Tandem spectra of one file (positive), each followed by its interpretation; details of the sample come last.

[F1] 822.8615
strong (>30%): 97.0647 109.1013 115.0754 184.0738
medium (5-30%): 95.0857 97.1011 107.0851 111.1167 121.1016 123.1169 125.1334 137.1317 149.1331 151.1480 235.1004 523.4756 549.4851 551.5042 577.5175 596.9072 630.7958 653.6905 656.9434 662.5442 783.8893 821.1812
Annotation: Fragments with one fitting formula: 151.1480 C11H19+, 149.1331 C11H17+, 137.1317 C10H17+, 125.1334 C9H17+, 123.1169 C9H15+, 121.1016 C9H13+, 111.1167 C8H15+, 109.1013 C8H13+, 107.0851 C8H11+, 97.1011 C7H13+, 95.0857 C7H11+. Retention time: 72.3 min.

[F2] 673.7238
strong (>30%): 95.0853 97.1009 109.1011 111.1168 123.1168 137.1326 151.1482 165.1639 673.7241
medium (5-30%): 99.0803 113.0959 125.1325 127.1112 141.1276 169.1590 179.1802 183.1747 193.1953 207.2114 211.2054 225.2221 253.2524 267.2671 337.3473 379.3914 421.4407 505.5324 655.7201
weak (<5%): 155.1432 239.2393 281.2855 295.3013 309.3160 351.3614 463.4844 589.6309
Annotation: Fragments with one fitting formula: 169.1590 C11H21O+, 165.1639 C12H21+, 151.1482 C11H19+, 141.1276 C9H17O+, 137.1326 C10H17+, 125.1325 C9H17+, 123.1168 C9H15+, 111.1168 C8H15+, 109.1011 C8H13+, 97.1009 C7H13+, 95.0853 C7H11+. Retention time: 72.3 min.

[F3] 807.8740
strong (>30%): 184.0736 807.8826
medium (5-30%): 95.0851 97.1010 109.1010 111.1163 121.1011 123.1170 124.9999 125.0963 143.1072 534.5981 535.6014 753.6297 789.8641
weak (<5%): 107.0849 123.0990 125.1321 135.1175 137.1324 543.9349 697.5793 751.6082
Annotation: Fragments with one fitting formula: 143.1072 C8H15O2+, 125.0963 C8H13O+, 123.1170 C9H15+, 121.1011 C9H13+, 111.1163 C8H15+, 109.1010 C8H13+, 97.1010 C7H13+, 95.0851 C7H11+. Retention time: 72.4 min.

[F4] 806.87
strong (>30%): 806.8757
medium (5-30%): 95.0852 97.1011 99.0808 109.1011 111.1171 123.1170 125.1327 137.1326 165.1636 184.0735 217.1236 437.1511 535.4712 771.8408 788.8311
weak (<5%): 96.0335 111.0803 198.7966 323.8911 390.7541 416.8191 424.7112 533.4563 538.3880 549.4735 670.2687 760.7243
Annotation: Fragments with one fitting formula: 165.1636 C12H21+, 137.1326 C10H17+, 125.1327 C9H17+, 123.1170 C9H15+, 111.1171 C8H15+, 109.1011 C8H13+, 99.0808 C6H11O+, 97.1011 C7H13+, 95.0852 C7H11+. Retention time: 72.5 min.

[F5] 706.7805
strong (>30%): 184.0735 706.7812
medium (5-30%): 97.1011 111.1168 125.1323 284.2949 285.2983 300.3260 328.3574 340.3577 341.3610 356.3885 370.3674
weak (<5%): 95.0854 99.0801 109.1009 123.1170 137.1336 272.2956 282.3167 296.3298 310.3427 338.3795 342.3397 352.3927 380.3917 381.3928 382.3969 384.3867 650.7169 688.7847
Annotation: Fragments with one fitting formula: 125.1323 C9H17+, 123.1170 C9H15+, 111.1168 C8H15+, 97.1011 C7H13+, 95.0854 C7H11+. Retention time: 72.6 min.

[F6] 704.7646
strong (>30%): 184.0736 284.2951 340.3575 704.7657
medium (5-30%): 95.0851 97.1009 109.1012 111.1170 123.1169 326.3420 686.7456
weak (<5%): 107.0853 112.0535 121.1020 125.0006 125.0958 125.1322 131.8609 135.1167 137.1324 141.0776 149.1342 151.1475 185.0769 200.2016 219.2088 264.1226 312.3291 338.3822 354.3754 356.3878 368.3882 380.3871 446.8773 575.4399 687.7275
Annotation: Fragments with one fitting formula: 151.1475 C11H19+, 137.1324 C10H17+, 135.1167 C10H15+, 125.1322 C9H17+, 123.1169 C9H15+, 121.1020 C9H13+, 111.1170 C8H15+, 109.1012 C8H13+, 107.0853 C8H11+, 97.1009 C7H13+, 95.0851 C7H11+. Retention time: 72.6 min.

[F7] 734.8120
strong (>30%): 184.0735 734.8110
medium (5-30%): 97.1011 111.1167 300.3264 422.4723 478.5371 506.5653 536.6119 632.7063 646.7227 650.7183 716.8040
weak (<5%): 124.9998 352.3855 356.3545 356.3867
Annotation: Fragments with one fitting formula: 111.1167 C8H15+, 97.1011 C7H13+. Retention time: 72.7 min.

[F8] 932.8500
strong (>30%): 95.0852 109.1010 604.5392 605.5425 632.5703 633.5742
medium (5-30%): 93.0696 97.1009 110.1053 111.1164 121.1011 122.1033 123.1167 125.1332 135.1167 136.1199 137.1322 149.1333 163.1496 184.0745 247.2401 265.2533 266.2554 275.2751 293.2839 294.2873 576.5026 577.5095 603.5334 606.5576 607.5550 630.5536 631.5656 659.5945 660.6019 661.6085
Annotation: Ion formula probably C59H112NO6+. What was isolated is the M+2 isotope of that ion. Retention time: 72.8 min.

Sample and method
Organism or sample type: Homo sapiens
MS platform: LTQ Orbitrap Velos
Sample metadata: treatment: mock infection; material: primary human microvascular endothelial cells; time: 36 h; extract: MPLEx chloroform phase (lipids); method: lipidomics, positive mode, HSS T3 column, LTQ Orbitrap Velos
Dataset: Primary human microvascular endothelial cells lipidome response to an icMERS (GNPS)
